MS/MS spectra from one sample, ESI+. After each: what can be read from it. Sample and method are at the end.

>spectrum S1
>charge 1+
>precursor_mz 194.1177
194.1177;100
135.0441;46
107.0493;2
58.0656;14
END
[M]+ of C11H16NO2; best candidate, uncertain: (4-carboxyphenyl)methyl-trimethylazanium, C[N+](C)(C)Cc1ccc(C(=O)O)cc1. It comes off at 2.5 min.
Fragment ions: m/z 58.0656 C3H8N+ loss of C8H8O2; m/z 107.0493 C7H7O+ loss of C4H9NO; m/z 135.0441 C8H7O2+ loss of C3H9N; m/z 194.1177 C11H16NO2+ precursor
Possible structures for C11H16NO2 [M]+ (probability): (4-carboxyphenyl)methyl-trimethylazanium, C[N+](C)(C)Cc1ccc(C(=O)O)cc1, p=58%; (3-carboxyphenyl)methyl-trimethylazanium, C[N+](C)(C)Cc1cccc(C(=O)O)c1, p=6%; other, p=36%

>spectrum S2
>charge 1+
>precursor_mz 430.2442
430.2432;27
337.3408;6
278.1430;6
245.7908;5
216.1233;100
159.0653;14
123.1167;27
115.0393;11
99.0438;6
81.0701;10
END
[M+H]+ of C21H35NO8, probably COC(=O)CCC(=O)OCCN1C(C)(C)CC(OC(=O)CCC(=O)OC)CC1(C)C. Class: Carboxylic acids and derivatives. It comes off at 2.9 min.
Fragment ions: m/z 81.0701 C6H9+; m/z 99.0438 C5H7O2+; m/z 115.0393 C5H7O3+ (*C(=O)CCC(=O)OC); m/z 123.1167 C9H15+; m/z 159.0653 C7H11O4+ (*CCOC(=O)CCC(=O)OC); m/z 216.1233 C10H18NO4+; m/z 430.2432 C21H36NO8+ precursor
Possible structures for C21H35NO8 [M+H]+ (probability): COC(=O)CCC(=O)OCCN1C(C)(C)CC(OC(=O)CCC(=O)OC)CC1(C)C, p=76%; other, p=24%

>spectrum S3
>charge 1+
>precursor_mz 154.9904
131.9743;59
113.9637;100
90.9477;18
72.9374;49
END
Reads as inorganic or metal-containing ion. It comes off at 3.0 min.

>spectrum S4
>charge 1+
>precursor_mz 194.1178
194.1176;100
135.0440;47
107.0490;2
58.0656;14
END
[M]+ of C11H16NO2; best candidate, uncertain: (4-carboxyphenyl)methyl-trimethylazanium, C[N+](C)(C)Cc1ccc(C(=O)O)cc1. It comes off at 3.0 min.
Fragment ions: m/z 58.0656 C3H8N+ loss of C8H8O2; m/z 107.0490 C7H7O+ loss of C4H9NO; m/z 135.0440 C8H7O2+ loss of C3H9N; m/z 194.1176 C11H16NO2+ precursor
Possible structures for C11H16NO2 [M]+ (probability): (4-carboxyphenyl)methyl-trimethylazanium, C[N+](C)(C)Cc1ccc(C(=O)O)cc1, p=58%; (3-carboxyphenyl)methyl-trimethylazanium, C[N+](C)(C)Cc1cccc(C(=O)O)c1, p=6%; other, p=36%

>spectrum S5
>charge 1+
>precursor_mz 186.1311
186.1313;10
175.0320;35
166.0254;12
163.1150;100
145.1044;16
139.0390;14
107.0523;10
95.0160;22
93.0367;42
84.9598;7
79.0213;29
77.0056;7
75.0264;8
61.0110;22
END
No confident formula. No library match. It comes off at 3.6 min.

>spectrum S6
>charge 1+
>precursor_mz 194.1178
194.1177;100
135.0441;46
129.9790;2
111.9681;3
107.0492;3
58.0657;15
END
[M]+ of C11H16NO2; best candidate, uncertain: (4-carboxyphenyl)methyl-trimethylazanium, C[N+](C)(C)Cc1ccc(C(=O)O)cc1. It comes off at 3.8 min.
Fragment ions: m/z 58.0657 C3H8N+ loss of C8H8O2; m/z 107.0492 C7H7O+ loss of C4H9NO; m/z 135.0441 C8H7O2+ loss of C3H9N; m/z 194.1177 C11H16NO2+ precursor
Possible structures for C11H16NO2 [M]+ (probability): (4-carboxyphenyl)methyl-trimethylazanium, C[N+](C)(C)Cc1ccc(C(=O)O)cc1, p=58%; (3-carboxyphenyl)methyl-trimethylazanium, C[N+](C)(C)Cc1cccc(C(=O)O)c1, p=6%; other, p=36%

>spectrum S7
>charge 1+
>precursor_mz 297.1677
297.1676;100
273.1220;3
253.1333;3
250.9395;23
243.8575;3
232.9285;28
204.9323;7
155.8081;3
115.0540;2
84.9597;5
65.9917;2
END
Reads as inorganic or metal-containing ion. It comes off at 3.8 min.

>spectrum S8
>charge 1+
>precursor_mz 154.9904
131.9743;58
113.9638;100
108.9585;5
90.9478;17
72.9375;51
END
Reads as inorganic or metal-containing ion. It comes off at 3.8 min.

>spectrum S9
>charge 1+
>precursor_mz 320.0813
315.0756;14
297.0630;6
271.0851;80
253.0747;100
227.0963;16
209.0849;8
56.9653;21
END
Reads as metal adduct ion. It comes off at 3.9 min.

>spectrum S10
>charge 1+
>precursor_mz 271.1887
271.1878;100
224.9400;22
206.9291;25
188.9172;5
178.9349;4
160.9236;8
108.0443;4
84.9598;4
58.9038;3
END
Reads as inorganic or metal-containing ion. It comes off at 4.0 min.

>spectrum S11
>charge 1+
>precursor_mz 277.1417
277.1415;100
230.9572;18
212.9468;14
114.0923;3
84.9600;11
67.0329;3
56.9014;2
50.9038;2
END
The ion is C14H22NaO4+. This ion alone may not settle the call. It comes off at 4.1 min.

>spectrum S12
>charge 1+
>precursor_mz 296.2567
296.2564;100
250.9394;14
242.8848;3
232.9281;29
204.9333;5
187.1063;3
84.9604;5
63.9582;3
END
Reads as inorganic or metal-containing ion. It comes off at 4.2 min.

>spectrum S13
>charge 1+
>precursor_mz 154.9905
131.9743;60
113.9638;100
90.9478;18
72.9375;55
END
Reads as inorganic or metal-containing ion. It comes off at 4.3 min.

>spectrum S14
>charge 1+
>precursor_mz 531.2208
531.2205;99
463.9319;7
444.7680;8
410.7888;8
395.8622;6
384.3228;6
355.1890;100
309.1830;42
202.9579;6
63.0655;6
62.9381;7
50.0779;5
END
Ion formula probably C26H36NaO10+. It comes off at 4.4 min.
Fragment ions: m/z 309.1830 C19H26NaO2+; m/z 355.1890 C20H28NaO4+ loss of C6H8O6; m/z 531.2205 C26H36NaO10+ precursor

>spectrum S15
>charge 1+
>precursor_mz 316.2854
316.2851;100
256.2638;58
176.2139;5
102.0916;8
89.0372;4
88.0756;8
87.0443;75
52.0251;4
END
[M+H]+ of C18H37NO3; a weak lead is 2-[dodecyl(2-hydroxyethyl)amino]ethyl acetate, CCCCCCCCCCCCN(CCO)CCOC(C)=O or something close to it. It comes off at 4.5 min.
Fragment ions: m/z 87.0443 C4H7O2+; m/z 88.0756 C4H10NO+; m/z 102.0916 C5H12NO+; m/z 256.2638 C16H34NO+ loss of C2H4O2; m/z 316.2851 C18H38NO3+ precursor
Possible structures for C18H37NO3 [M+H]+ (probability): 2-[dodecyl(2-hydroxyethyl)amino]ethyl acetate, CCCCCCCCCCCCN(CCO)CCOC(C)=O, p=58%; other, p=42%

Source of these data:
Species: Homo sapiens
Mass spectrometer: Q Exactive
Time: 14 days before diet
Clinical group: rheumatoid arthritis
Material: blood plasma
Treatment: Rox diet
Study: Pilot Data - Human Rheumatoid arthritis
Accession: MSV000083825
